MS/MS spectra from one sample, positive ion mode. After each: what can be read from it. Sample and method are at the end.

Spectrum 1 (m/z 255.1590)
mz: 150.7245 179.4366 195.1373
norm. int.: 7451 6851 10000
Ion formula probably C14H23O4+. This scan alone may not settle the call. Much of the strong signal is not assigned to this ion. The spectrum may be mixed. Eluted at 584 s. Collision energy 30.

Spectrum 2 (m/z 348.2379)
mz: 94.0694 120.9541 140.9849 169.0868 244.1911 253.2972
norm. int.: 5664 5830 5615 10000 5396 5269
Ion formula probably C17H34NO6+. Another ion of the same compound would help confirm this. Much of the strong signal is not assigned to this ion. The spectrum may be mixed. Eluted at 584 s. Collision energy 30.

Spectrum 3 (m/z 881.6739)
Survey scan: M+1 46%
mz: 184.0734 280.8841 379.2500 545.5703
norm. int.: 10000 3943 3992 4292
assignment: [C5H15NO4P+] - - -
Probably PC 42:5, C50H90NO8P, as [M+NH4]+. Estimated probability 0.72. Eluted at 584 s. Collision energy 30.

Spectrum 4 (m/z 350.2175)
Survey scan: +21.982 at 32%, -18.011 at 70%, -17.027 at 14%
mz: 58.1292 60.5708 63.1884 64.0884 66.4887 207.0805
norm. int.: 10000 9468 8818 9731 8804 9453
Ion formula probably C16H32NO7+. Another ion of the same compound would help confirm this. Much of the strong signal is not assigned to this ion. Eluted at 584 s. Collision energy 30.

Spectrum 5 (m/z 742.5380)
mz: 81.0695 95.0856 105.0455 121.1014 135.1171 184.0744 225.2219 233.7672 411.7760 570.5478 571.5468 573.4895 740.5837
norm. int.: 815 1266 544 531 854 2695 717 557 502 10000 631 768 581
Ion formula probably C41H77NO8P+. The spectrum may be mixed. Eluted at 585 s. Collision energy 30.

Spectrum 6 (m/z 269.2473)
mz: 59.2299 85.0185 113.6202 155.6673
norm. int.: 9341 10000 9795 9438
Ion formula probably C17H33O2+. This scan alone may not settle the call. Much of the strong signal is not assigned to this ion. The spectrum may be mixed. Eluted at 585 s. Collision energy 30.

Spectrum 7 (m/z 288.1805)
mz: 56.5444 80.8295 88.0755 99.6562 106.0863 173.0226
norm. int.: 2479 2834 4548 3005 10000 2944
assignment: - - [C4H10NO+] - [C4H12NO2+] -
The ion is C14H26NO5+. Estimated probability 0.93. The spectrum may be mixed. Eluted at 585 s. Collision energy 30.

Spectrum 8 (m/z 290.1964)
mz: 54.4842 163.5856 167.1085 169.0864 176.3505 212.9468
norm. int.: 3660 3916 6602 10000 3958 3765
Ion formula probably C14H28NO5+. This scan alone may not settle the call. Much of the strong signal is not assigned to this ion. The spectrum may be mixed. Eluted at 585 s. Collision energy 30.

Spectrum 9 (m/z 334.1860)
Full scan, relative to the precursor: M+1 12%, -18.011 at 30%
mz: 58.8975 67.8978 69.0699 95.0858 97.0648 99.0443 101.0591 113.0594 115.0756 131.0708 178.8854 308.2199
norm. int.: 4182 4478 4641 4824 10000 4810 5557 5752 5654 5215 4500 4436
assignment: - - [C5H9+] [C7H11+] [C6H9O+] [C5H7O2+] [C5H9O2+] [C6H9O2+] [C6H11O2+] [C6H11O3+] - -
The ion is C15H28NO7+. This scan alone may not settle the call. Estimated probability 0.91. Eluted at 585 s. Collision energy 30.

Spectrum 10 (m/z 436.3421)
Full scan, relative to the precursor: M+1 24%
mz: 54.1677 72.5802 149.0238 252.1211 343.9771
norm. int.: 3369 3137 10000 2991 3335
The ion is C26H46NO4+. This scan alone may not settle the call. Eluted at 586 s. Collision energy 30.

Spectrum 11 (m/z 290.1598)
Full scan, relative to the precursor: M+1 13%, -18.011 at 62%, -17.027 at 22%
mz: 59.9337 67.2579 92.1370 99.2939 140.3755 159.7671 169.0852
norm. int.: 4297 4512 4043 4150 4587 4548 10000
The ion is C13H24NO6+. This scan alone may not settle the call. Much of the strong signal is not assigned to this ion. Eluted at 586 s. Collision energy 30.

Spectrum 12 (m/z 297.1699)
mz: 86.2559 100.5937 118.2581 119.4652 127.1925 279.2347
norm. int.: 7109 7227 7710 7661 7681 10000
Ion formula probably C16H25O5+. Another ion of the same compound would help confirm this. Much of the strong signal is not assigned to this ion. The spectrum may be mixed. Eluted at 586 s. Collision energy 30.

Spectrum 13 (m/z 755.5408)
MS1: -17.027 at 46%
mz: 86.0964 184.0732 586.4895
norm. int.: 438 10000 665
[M+H]+ of C42H76NO8P; a weak lead is CCCCCC=CCC=CCC=CCC=CCCCC(=O)OCC(COP(=O)(O)OCCN(C)C)OC(=O)CCCCCCCCCCCCCC or something close to it. Likely class: Glycerophospholipids. What was isolated is the M+1 isotope of that ion. Estimated probability 0.52. Eluted at 586 s. Collision energy 30.

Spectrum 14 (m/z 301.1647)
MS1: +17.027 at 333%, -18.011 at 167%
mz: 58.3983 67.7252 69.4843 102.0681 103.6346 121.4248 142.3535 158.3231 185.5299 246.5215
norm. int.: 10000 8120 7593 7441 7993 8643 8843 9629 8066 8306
Ion formula probably C15H25O6+. Another ion of the same compound would help confirm this. Much of the strong signal is not assigned to this ion. Eluted at 586 s. Collision energy 30.

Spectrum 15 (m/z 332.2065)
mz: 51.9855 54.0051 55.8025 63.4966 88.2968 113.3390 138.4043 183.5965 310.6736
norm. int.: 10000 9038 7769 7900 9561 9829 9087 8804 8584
The ion is C16H30NO6+. This scan alone may not settle the call. Much of the strong signal is not assigned to this ion. The spectrum may be mixed. Eluted at 586 s. Collision energy 30.

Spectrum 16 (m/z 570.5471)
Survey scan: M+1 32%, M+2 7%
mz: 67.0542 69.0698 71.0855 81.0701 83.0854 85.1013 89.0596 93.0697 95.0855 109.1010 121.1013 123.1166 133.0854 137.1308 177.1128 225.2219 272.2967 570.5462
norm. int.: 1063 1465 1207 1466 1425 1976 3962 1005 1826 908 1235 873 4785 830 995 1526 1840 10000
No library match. No confident formula. By mass alone: 133.0854 C6H13O3+, 123.1166 C9H15+, 121.1013 C9H13+, 109.1010 C8H13+, 95.0855 C7H11+, 93.0697 C7H9+, 89.0596 C4H9O2+, 85.1013 C6H13+, 83.0854 C6H11+, 81.0701 C6H9+, 71.0855 C5H11+, 69.0698 C5H9+, 67.0542 C5H7+. Commonly read as 133.0854 (polyethylene glycol unit), 89.0596 (polyethylene glycol unit), though other structures fit. Eluted at 587 s. Collision energy 30.

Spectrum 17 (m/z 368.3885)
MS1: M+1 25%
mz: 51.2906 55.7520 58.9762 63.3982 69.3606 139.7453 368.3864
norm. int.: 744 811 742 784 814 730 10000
Ion formula probably C24H50NO+. This scan alone may not settle the call. Eluted at 587 s. Collision energy 30.

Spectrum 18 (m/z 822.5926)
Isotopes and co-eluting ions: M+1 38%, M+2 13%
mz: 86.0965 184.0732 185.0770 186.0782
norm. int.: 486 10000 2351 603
Ion formula probably C47H83NO8P+. Eluted at 587 s. Collision energy 30.

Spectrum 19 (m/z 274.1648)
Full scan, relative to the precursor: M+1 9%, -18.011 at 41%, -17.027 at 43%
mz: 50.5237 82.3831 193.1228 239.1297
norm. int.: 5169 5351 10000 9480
The ion is C13H24NO5+. This scan alone may not settle the call. Eluted at 587 s. Collision energy 30.

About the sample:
Species: Caenorhabditis elegans
Acquired on: Thermo Orbitrap ID-X Tribrid
Time: day 1 adult
Medium: NGM plates with OP50, 51 mM NaCl
Genotype: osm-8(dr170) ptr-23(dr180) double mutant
Material: whole worms (day 1 adults)
Method: positive mode lipidomics, C18
Sample: sample source: C.Elegans tissue
Study: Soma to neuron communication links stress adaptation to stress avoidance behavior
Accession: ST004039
